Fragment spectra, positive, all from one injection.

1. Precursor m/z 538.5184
**++++ [> 50 %]** 538.5188 [precursor]
**+++ [20–50 %]** 67.0545 [C5H7+], 95.0854 [C7H11+]
**++ [5–20 %]** 57.0703 [C4H9+], 60.0448 [C2H6NO+], 69.0702 [C5H9+], 81.0701 [C6H9+], 83.0855 [C6H11+], 97.1013 [C7H13+], 109.1011 [C8H13+], 308.2930, 312.2875, 326.3058 [C20H40NO2+]
**+ [≤ 5 %]** 60.8914, 263.1191, 264.9540, 270.7207, 523.5881
Assignment: Ion C34H68NO3+, likely [M+H-H2O]+ of C34H69NO4; structure open. Estimated probability 0.72. RT = 8.0 min

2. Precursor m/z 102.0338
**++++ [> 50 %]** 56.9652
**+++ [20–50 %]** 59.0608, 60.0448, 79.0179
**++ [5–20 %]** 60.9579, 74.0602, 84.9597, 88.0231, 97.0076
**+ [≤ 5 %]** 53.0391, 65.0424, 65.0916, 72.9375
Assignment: Formula: undetermined. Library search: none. RT = 5.6 min

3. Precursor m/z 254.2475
**++++ [> 50 %]** 254.2477 [precursor]
**++ [5–20 %]** 74.9556, 86.0599 [C4H8NO+ loss of C12H24], 100.0754 [C5H10NO+ loss of C11H22], 116.8644
Assignment: Ion C16H32NO+, likely [M+H]+ of C16H31NO; structure open. Estimated probability 0.80. RT = 5.1 min.
Chance of each structure for C16H31NO [M+H]+: N-dodecylcyclopropanecarboxamide, CCCCCCCCCCCCNC(=O)C1CC1: 11%; N-tridecylprop-2-enamide, C=CC(=O)NCCCCCCCCCCCCC: 5%; none of these: 84%

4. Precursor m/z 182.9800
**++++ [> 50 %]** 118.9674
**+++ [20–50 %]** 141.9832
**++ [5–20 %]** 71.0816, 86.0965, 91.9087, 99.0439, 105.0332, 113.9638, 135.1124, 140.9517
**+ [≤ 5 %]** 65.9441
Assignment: Reads as inorganic or metal-containing ion. Estimated probability 0.65. RT = 6.7 min

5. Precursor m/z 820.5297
**++++ [> 50 %]** 283.2621 [C18H35O2+]
**++ [5–20 %]** 69.9208, 102.0733, 255.2310 [C16H31O2+], 283.0180, 560.5042 [C36H66NO3+], 756.4901
Assignment: A weak lead: PI-Cer 34:0;O3, C40H80NO12P, [M+Na]+. This ion alone may not settle the call. Estimated probability 0.56. RT = 7.8 min

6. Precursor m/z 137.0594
**++++ [> 50 %]** 137.0596 [precursor]
**++ [5–20 %]** 67.0544 [C5H7+ loss of C3H2O2], 95.0854, 122.0359 [C7H6O2+•]
**+ [≤ 5 %]** 53.0712, 81.0700 [C6H9+ loss of C2O2], 82.0139, 94.0413 [C6H6O+•], 109.0758, 109.1012, 120.1112
Assignment: Ion C8H9O2+, likely [M+H]+ of C8H8O2; structure open. Estimated probability 0.80. RT = 5.6 min

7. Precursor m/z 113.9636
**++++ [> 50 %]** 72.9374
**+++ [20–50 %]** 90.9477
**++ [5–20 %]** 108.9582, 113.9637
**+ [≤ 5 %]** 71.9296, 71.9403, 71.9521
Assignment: Likely iron adduct ion: FeC2H4NO+. Estimated probability 0.97. RT = 7.2 min

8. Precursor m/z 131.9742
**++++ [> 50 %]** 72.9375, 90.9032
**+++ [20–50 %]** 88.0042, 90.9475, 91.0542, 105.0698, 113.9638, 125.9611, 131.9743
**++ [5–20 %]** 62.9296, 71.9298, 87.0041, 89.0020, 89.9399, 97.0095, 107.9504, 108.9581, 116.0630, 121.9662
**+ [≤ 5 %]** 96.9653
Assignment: Reads as inorganic or metal-containing ion. Estimated probability 0.80. RT = 5.9 min

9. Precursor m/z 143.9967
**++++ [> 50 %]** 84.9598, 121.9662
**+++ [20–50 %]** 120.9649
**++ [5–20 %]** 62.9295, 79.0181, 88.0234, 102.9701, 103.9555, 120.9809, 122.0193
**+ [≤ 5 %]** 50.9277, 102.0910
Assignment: Reads as inorganic or metal-containing ion. Estimated probability 0.80. RT = 7.0 min

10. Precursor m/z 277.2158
**++++ [> 50 %]** 93.0700 [C7H9+ loss of C11H20O2], 277.2164 [precursor]
**+++ [20–50 %]** 81.0699 [C6H9+ loss of C12H20O2], 107.0853 [C8H11+ loss of C10H18O2]
**++ [5–20 %]** 53.9447, 67.0545 [C5H7+], 69.0701 [C5H9+], 79.0545 [C6H7+ loss of C12H22O2], 91.0545 [C7H7+ loss of C11H22O2], 95.0852 [C7H11+ loss of C11H18O2], 105.0702 [C8H9+ loss of C10H20O2], 109.1012 [C8H13+ loss of C10H16O2], 119.0858 [C9H11+ loss of C9H18O2], 121.1012 [C9H13+ loss of C9H16O2], 133.1012 [C10H13+ loss of C8H16O2], 135.1166 [C10H15+ loss of C8H14O2], 147.1175 [C11H15+ loss of C7H14O2], 149.1324 [C11H17+ loss of C7H12O2], 151.1114 [C10H15O+ loss of C8H14O], 163.1482 [C12H19+ loss of C6H10O2], 171.1180, 204.0123
Assignment: Likely the lipid FA 18:3;O (C18H30O3, [M+H-H2O]+). Estimated probability 0.70. RT = 6.8 min

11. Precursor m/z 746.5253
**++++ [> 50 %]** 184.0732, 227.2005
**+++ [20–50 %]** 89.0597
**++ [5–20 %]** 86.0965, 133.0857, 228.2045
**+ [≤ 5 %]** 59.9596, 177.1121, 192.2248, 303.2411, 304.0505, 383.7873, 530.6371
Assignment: Low-mass fragments fit 133.0857 C6H13O3+, 89.0597 C4H9O2+, 86.0965 C5H12N+. Commonly read as 89.0597 (polyethylene glycol unit), though other structures fit. Formula: undetermined. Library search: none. RT = 6.6 min

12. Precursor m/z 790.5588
**++++ [> 50 %]** 184.0732 [C5H15NO4P+]
**++ [5–20 %]** 57.0703 [C4H9+], 67.0546 [C5H7+], 69.0701 [C5H9+], 71.0857 [C5H11+], 81.0701 [C6H9+], 83.0856 [C6H11+], 85.1011 [C6H13+], 86.0966 [C5H12N+], 95.0855 [C7H11+], 97.1012 [C7H13+], 109.1011 [C8H13+], 124.9999 [C2H6O4P+], 185.0765, 605.5496 [C39H73O4+ loss of C3H8NO6P]
**+ [≤ 5 %]** 55.0548, 89.0595, 111.1171, 121.1010, 123.1171, 352.2842
Assignment: Ion C42H81NO10P+, likely [M+H]+ of C42H80NO10P; structure open. Likely class: Glycerophospholipids. Estimated probability 0.85. RT = 7.2 min

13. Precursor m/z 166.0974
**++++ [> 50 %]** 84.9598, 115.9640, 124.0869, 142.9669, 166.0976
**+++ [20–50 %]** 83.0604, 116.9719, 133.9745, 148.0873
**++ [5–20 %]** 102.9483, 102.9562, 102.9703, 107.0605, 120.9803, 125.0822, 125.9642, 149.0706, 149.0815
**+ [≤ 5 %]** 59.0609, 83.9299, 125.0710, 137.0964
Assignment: Best ion formula, uncertain: C8H12N3O+. Much of the strong signal is not assigned to this ion. RT = 7.5 min

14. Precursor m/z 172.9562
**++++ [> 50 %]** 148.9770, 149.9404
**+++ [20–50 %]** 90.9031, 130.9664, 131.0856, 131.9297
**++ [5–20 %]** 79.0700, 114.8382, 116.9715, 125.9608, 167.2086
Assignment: Reads as inorganic or metal-containing ion. Estimated probability 0.80. RT = 7.0 min

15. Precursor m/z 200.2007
**++++ [> 50 %]** 200.2007 [precursor]
**+++ [20–50 %]** 57.0704 [C4H9+ loss of C8H17NO], 74.0968 [C4H12N+ loss of C8H14O]
**++ [5–20 %]** 88.0757 [C4H10NO+ loss of C8H16], 100.0758 [C5H10NO+ loss of C7H16]
**+ [≤ 5 %]** 58.9577, 75.9566, 78.8909, 87.9061, 102.0911 [C5H12NO+ loss of C7H14], 117.9595, 135.1283
Assignment: Ion C12H26NO+, likely [M+H]+ of C12H25NO; structure open. Estimated probability 0.95. RT = 5.9 min.
Chance of each structure for C12H25NO [M+H]+: N,N-diethyloctanamide, CCCCCCCC(=O)N(CC)CC: 23%; Dodecanamide, CCCCCCCCCCCC(N)=O: 4%; none of these: 73%

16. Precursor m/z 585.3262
**++++ [> 50 %]** 97.1011 [C7H13+], 125.0960 [C8H13O+], 189.1120 [C9H17O4+]
**+++ [20–50 %]** 55.0547 [C4H7+], 153.0910 [C9H13O2+], 227.1276 [C12H19O4+], 245.1386 [C12H21O5+]
**++ [5–20 %]** 67.0545 [C5H7+], 69.0339 [C4H5O+], 81.0700 [C6H9+], 83.0856 [C6H11+], 107.0855 [C8H11+], 171.1028, 205.8551, 397.2195, 499.0572
Assignment: Best ion formula, uncertain: C30H49O11+. RT = 5.6 min

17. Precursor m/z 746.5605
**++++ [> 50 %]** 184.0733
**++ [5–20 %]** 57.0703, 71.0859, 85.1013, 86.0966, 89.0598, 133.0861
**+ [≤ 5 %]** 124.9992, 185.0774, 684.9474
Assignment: Low-mass fragments fit 133.0861 C6H13O3+, 89.0598 C4H9O2+, 86.0966 C5H12N+, 85.1013 C6H13+, 71.0859 C5H11+. Formula: undetermined. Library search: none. RT = 6.9 min

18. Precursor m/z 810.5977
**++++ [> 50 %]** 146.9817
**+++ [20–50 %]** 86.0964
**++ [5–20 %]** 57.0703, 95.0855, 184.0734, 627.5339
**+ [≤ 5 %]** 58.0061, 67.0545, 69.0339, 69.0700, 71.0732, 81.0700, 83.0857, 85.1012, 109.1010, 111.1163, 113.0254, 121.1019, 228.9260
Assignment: Low-mass fragments fit 95.0855 C7H11+, 86.0964 C5H12N+. Formula: undetermined. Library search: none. RT = 7.7 min

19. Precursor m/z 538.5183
**++++ [> 50 %]** 538.5183 [precursor]
**++ [5–20 %]** 67.0545 [C5H7+], 69.0701 [C5H9+], 81.0700 [C6H9+], 83.0858 [C6H11+], 84.0445 [C4H6NO+], 95.0855 [C7H11+], 270.2786 [C17H36NO+], 294.2787 [C19H36NO+], 312.2909, 326.3056 [C20H40NO2+]
**+ [≤ 5 %]** 57.0704 [C4H9+], 60.0447 [C2H6NO+], 97.1014 [C7H13+], 109.1013 [C8H13+], 145.8932, 252.2688 [C17H34N+], 276.8382, 308.2926, 352.0982, 444.2567, 458.5370
Assignment: Ion C34H68NO3+, likely [M+H-H2O]+ of C34H69NO4; structure open. Estimated probability 0.71. RT = 7.4 min

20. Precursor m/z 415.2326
**++++ [> 50 %]** 119.0854 [C9H11+]
**+++ [20–50 %]** 97.1011 [C7H13+], 125.0959 [C8H13O+]
**++ [5–20 %]** 189.1120 [C9H17O4+], 415.2376
**+ [≤ 5 %]** 55.0545 [C4H7+], 83.0855 [C6H11+], 98.1034, 107.0856 [C8H11+], 123.0419, 204.8076, 227.1281 [C12H19O4+ loss of C9H16O4], 273.7958, 388.3740
Assignment: The ion is C21H35O8+. This scan alone may not settle the call. Estimated probability 0.92. RT = 5.5 min

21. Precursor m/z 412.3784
**++++ [> 50 %]** 255.2327, 312.2897 [C19H38NO2+ loss of C6H12O], 412.3791 [precursor]
**++ [5–20 %]** 62.0606 [C2H8NO+], 102.0913 [C5H12NO+], 159.0922
**+ [≤ 5 %]** 189.7786, 217.8582, 249.1208, 303.8240
Assignment: Ion C25H50NO3+, likely [M+H]+ of C25H49NO3; structure open. Estimated probability 0.87. RT = 6.4 min.
Chance of each structure for C25H49NO3 [M+H]+: CCCCCCCCCCCCCC(=O)OCCN1C(C)(C)CC(O)CC1(C)C (in silico): 18%; none of these: 82%

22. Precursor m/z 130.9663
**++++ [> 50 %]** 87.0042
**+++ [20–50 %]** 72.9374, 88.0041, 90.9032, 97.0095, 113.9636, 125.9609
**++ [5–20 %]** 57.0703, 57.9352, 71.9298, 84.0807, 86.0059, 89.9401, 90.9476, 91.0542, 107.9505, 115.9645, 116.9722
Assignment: Reads as inorganic or metal-containing ion. Estimated probability 0.80. RT = 6.7 min

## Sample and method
Organism: Homo sapiens
Mass spectrometer: Q Exactive
Preparation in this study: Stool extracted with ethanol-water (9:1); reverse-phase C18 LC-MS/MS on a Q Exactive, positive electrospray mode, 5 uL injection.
Material: stool
Method: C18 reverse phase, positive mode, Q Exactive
Treatment: sleep restriction/sleep loss
Time: visit 2
Extract: ethanol-water (9:1)
Title: ONR Primary - Stool
Keywords: metabolomics, GNPS, Humans, Sleep
